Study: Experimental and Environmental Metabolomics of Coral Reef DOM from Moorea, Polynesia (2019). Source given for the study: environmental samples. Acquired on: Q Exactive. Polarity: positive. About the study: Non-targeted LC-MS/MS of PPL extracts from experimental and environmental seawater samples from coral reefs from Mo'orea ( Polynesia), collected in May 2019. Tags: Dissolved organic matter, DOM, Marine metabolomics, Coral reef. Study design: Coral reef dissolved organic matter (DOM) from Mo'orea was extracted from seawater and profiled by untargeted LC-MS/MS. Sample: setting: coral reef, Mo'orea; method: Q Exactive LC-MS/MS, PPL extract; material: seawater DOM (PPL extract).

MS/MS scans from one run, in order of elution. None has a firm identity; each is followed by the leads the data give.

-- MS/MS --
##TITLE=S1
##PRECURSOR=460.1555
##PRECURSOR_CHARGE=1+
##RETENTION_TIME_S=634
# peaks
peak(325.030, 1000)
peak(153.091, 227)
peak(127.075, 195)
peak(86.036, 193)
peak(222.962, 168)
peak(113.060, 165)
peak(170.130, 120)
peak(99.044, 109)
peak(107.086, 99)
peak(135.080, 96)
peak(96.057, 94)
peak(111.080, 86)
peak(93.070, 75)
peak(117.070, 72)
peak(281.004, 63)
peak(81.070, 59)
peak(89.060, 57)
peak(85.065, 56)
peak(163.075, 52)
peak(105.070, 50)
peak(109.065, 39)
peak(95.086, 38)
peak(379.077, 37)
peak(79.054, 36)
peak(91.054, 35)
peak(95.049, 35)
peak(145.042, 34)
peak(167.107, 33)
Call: Low-mass fragments fit 153.091 C9H13O2+, 127.075 C7H11O2+, 113.060 C6H9O2+.

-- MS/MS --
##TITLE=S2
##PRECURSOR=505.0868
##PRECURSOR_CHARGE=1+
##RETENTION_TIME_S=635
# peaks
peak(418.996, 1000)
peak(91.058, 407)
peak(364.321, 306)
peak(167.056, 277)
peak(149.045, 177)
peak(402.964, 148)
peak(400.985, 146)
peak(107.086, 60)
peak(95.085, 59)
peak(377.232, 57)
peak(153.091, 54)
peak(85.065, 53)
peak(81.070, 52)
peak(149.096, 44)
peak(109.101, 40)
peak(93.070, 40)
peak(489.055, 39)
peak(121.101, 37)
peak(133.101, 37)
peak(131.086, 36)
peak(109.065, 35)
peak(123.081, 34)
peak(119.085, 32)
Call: Low-mass fragments fit 153.091 C9H13O2+, 107.086 C8H11+, 95.085 C7H11+.

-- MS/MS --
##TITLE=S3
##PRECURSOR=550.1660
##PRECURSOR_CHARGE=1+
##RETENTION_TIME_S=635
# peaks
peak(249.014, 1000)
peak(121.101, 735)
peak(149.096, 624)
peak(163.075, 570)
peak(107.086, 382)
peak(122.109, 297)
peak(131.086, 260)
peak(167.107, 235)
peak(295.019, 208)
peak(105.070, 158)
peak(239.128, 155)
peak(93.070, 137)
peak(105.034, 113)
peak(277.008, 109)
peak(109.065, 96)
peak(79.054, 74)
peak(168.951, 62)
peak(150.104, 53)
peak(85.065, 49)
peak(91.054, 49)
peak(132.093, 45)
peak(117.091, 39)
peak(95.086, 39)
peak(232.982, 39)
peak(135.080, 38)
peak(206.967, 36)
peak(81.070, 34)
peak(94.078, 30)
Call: Low-mass fragments fit 149.096 C10H13O+, 121.101 C9H13+, 107.086 C8H11+.

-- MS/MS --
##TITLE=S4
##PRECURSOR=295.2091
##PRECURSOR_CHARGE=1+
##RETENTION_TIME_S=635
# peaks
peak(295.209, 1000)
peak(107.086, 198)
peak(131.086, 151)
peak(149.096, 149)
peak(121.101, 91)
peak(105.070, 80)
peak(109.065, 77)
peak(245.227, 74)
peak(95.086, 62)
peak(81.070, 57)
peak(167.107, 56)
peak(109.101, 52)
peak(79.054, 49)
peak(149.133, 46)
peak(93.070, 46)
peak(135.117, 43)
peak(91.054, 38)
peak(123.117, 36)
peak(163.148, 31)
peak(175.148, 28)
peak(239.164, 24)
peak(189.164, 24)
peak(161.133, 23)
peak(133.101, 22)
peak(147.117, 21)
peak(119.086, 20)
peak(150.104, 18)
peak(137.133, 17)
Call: Low-mass fragments fit 149.096 C10H13O+, 121.101 C9H13+, 107.086 C8H11+. Formula candidates: C18H31OS+ (92% of fragment height).

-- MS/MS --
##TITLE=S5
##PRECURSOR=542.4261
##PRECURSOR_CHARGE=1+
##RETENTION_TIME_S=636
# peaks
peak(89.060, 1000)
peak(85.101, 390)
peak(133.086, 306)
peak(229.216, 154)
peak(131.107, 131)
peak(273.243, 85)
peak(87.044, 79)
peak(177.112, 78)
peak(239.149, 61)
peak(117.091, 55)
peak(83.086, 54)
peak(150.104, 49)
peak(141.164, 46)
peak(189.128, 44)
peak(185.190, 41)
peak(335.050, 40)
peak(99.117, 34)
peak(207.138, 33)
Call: Assigned ions: 89.060 C4H9O2+, 85.101 C6H13+. Tentatively CCCCCCCCCCCOCCOCCOCCOCCOCCOCCOCCOCCO or a related isomer (C27H56O9, [M+NH4]+).

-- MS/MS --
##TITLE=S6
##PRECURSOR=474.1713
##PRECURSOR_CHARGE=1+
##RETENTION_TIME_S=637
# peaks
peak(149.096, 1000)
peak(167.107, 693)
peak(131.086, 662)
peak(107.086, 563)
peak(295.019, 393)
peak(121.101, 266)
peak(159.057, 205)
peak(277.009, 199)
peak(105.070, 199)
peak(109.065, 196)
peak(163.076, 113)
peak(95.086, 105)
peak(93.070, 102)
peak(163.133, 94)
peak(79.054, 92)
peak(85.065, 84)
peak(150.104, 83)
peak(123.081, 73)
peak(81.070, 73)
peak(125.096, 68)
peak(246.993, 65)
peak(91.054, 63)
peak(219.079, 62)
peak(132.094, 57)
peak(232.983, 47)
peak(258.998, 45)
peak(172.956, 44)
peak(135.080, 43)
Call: Low-mass fragments fit 167.107 C10H15O2+, 149.096 C10H13O+, 131.086 C10H11+.

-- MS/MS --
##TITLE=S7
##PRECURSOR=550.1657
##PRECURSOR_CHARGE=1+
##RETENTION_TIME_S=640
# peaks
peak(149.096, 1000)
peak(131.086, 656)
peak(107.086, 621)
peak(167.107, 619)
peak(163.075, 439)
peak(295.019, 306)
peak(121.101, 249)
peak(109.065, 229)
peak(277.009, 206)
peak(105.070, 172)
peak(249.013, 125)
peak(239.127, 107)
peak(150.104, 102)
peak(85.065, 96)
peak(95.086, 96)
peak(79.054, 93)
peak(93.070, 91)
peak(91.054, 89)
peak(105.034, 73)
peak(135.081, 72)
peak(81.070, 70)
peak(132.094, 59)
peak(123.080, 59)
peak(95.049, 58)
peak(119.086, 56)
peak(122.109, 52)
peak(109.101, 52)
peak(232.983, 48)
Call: Low-mass fragments fit 149.096 C10H13O+, 131.086 C10H11+, 107.086 C8H11+.

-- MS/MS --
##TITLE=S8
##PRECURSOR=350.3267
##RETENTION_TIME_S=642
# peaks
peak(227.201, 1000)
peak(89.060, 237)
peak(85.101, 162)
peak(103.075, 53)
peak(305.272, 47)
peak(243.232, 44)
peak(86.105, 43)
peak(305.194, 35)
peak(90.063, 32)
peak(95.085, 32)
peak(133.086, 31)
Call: The ion is C19H44NO4+. This scan alone may not settle the call. Some main peaks are unassigned, so the spectrum may be mixed.

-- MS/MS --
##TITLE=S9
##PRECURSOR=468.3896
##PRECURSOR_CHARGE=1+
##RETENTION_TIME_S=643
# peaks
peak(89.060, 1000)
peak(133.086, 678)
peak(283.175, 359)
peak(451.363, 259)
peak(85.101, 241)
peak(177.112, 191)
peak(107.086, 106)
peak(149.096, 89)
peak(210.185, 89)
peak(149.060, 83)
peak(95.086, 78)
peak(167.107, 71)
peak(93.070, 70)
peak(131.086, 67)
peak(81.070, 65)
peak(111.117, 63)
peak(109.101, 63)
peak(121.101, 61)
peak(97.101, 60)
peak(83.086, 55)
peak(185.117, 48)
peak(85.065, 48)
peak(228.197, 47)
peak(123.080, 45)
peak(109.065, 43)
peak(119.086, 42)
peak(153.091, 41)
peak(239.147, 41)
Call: Precursor loses NH3 to 451.363. Main product ions: 451.363 C24H51O7+, 283.175 C12H27O7+, 210.185 C13H24NO+, 149.096 C10H13O+, 107.086 C8H11+, 85.101 C6H13+. Ion C24H54NO7+, likely [M+NH4]+ of C24H50O7; structure open.
Candidates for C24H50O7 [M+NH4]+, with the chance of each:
- 0.38 Hexaethylene glycol monododecyl ether, CCCCCCCCCCCCOCCOCCOCCOCCOCCOCCO
- 0.05 CCCCCCCCCCC(C)OCCOCCOCCOCCOCCOCCO (in silico)
- 0.57 other

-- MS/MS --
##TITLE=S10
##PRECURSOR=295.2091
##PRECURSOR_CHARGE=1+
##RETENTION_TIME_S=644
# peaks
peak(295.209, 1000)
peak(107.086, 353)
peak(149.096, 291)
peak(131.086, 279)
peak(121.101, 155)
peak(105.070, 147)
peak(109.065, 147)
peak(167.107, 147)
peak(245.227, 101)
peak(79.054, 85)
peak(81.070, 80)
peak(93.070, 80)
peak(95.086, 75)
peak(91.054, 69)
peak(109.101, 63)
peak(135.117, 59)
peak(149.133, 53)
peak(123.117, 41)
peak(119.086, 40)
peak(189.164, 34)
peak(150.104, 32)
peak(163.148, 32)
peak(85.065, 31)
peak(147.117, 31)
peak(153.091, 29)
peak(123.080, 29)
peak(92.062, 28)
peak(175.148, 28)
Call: Low-mass fragments fit 149.096 C10H13O+, 121.101 C9H13+, 107.086 C8H11+. Formula candidates: C18H31OS+ (94% of fragment height).

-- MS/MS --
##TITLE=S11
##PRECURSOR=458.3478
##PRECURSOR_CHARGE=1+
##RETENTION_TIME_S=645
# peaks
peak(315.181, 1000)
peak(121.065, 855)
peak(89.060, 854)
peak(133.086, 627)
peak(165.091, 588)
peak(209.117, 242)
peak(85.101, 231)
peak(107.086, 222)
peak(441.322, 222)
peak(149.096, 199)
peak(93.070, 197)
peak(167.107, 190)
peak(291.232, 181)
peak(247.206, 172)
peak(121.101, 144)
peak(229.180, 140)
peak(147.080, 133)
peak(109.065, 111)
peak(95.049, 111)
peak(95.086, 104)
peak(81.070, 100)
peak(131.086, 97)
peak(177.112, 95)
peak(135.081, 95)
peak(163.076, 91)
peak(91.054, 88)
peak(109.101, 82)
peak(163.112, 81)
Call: Precursor loses NH3 to 441.322. Fragments: 315.181 C16H27O6+, 121.065 C8H9O+. Tentatively CCCCCCCCCc1ccc(OCCOCCOCCOCCOCCO)cc1 or a related isomer (C25H44O6, [M+NH4]+).
Candidates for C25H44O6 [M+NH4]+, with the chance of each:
- 0.28 CCCCCCC(C)(C)c1ccc(OCCOCCOCCOCCOCCO)cc1
- 0.14 CCCCCCCCCc1ccc(OCCOCCOCCOCCOCCO)cc1
- 0.58 other

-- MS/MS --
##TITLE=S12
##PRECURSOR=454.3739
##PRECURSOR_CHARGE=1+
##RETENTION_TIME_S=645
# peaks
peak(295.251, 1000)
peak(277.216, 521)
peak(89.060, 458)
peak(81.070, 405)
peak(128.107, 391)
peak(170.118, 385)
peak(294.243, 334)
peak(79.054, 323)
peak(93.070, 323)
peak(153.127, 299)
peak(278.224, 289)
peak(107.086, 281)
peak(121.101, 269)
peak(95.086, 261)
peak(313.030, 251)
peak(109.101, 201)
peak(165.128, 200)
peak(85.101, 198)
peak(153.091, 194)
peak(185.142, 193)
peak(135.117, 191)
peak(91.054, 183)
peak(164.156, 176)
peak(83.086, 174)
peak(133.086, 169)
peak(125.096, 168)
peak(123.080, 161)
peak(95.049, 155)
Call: The ion is C23H52NO7+. This scan alone may not settle the call.

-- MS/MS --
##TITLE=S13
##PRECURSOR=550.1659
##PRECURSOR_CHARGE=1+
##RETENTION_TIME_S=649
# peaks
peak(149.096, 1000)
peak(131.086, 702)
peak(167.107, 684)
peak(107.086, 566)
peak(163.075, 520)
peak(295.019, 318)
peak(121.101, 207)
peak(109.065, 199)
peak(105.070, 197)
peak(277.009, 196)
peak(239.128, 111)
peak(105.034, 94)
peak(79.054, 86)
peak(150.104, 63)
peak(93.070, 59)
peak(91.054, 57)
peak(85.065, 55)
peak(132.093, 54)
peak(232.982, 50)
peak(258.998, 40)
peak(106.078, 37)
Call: Low-mass fragments fit 167.107 C10H15O2+, 149.096 C10H13O+, 131.086 C10H11+. Formula candidates: C20H34NNaO13P+ (100% of fragment height).

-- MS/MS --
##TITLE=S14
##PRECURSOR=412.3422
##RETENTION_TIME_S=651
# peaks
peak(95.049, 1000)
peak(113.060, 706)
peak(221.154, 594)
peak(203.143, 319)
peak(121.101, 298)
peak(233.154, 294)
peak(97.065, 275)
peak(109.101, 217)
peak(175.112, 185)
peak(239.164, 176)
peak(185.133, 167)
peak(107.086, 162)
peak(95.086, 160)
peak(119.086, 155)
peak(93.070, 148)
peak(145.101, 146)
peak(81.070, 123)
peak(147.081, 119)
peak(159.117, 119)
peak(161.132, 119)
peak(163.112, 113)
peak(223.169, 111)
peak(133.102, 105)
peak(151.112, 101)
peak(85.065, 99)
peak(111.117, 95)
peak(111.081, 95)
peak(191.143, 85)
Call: Main product ions: 221.154 C14H21O2+, 203.143 C14H19O+, 121.101 C9H13+, 113.060 C6H9O2+, 97.065 C6H9O+, 95.049 C6H7O+. Ion C24H46NO4+, likely [M+NH4]+ of C24H42O4; structure open.

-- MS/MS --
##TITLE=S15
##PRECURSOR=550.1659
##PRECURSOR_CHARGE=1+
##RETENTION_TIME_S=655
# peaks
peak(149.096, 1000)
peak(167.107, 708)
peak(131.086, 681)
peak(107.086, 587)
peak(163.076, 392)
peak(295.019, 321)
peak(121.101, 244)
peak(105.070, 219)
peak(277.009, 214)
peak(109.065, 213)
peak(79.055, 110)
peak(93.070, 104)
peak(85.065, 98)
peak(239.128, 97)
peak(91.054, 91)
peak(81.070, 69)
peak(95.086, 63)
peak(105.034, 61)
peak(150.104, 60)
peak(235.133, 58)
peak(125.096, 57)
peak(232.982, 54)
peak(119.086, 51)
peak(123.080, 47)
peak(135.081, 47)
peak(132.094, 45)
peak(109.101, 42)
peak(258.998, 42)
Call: Low-mass fragments fit 167.107 C10H15O2+, 149.096 C10H13O+, 131.086 C10H11+.

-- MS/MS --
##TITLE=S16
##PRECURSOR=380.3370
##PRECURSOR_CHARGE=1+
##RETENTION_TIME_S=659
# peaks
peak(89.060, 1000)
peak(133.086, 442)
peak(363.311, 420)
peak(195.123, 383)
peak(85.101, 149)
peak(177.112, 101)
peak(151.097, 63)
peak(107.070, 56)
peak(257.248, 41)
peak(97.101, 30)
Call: Precursor loses NH3 to 363.311. Fragment formulas: 363.311 C20H43O5+, 195.123 C8H19O5+. [M+NH4]+ of C20H42O5; probably 3,6,9,12-Tetraoxatetracosan-1-ol, CCCCCCCCCCCCOCCOCCOCCOCCO or a near isomer. Class: Organooxygen compounds.
Candidates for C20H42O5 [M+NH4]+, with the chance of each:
- 0.83 3,6,9,12-Tetraoxatetracosan-1-ol, CCCCCCCCCCCCOCCOCCOCCOCCO
- 0.06 2-[2-[2-[2-(3-methylundecoxy)ethoxy]ethoxy]ethoxy]ethanol, CCCCCCCCC(C)CCOCCOCCOCCOCCO
- 0.11 other

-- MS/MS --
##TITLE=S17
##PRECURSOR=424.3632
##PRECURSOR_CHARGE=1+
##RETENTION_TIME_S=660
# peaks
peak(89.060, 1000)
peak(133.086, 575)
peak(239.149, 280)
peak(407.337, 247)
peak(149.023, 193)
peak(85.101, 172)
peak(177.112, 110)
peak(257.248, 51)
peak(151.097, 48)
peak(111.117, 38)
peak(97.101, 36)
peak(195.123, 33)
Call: Precursor loses NH3 to 407.337. Assigned ions: 407.337 C22H47O6+, 239.149 C10H23O6+. [M+NH4]+ of C22H46O6; probably Laureth-5, CCCCCCCCCCCCOCCOCCOCCOCCOCCO or a near isomer.
Candidates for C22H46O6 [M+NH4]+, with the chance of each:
- 0.82 Laureth-5, CCCCCCCCCCCCOCCOCCOCCOCCOCCO
- 0.18 other

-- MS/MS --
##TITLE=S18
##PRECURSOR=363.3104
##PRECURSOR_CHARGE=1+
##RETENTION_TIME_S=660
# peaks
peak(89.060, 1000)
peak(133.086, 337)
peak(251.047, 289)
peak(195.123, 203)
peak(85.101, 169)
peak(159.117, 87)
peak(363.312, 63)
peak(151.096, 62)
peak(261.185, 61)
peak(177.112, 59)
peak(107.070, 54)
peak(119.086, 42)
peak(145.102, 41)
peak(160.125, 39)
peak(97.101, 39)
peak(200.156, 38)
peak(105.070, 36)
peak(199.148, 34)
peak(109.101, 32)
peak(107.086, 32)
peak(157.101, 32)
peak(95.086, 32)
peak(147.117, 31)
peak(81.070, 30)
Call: Peaks explained: 195.123 C8H19O5+, 159.117 C12H15+, 85.101 C6H13+. Tentatively 3,6,9,12-Tetraoxatetracosan-1-ol, CCCCCCCCCCCCOCCOCCOCCOCCO or a related isomer (C20H42O5, [M+H]+). Class: Organooxygen compounds.
Candidates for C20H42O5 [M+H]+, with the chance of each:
- 0.29 3,6,9,12-Tetraoxatetracosan-1-ol, CCCCCCCCCCCCOCCOCCOCCOCCO
- 0.03 2-[2-[2-[2-(3-methylundecoxy)ethoxy]ethoxy]ethoxy]ethanol, CCCCCCCCC(C)CCOCCOCCOCCOCCO
- 0.68 other

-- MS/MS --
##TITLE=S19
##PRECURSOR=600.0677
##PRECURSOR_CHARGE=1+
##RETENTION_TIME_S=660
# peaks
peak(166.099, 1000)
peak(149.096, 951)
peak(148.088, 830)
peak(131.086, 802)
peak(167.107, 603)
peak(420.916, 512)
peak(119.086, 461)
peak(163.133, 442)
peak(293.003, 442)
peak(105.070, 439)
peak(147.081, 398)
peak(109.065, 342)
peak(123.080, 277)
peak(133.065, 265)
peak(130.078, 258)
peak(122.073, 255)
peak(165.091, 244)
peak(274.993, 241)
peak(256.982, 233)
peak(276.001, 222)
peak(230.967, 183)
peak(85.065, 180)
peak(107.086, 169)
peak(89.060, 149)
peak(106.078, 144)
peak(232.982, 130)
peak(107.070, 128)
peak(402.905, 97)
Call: Low-mass fragments fit 167.107 C10H15O2+, 149.096 C10H13O+, 131.086 C10H11+.
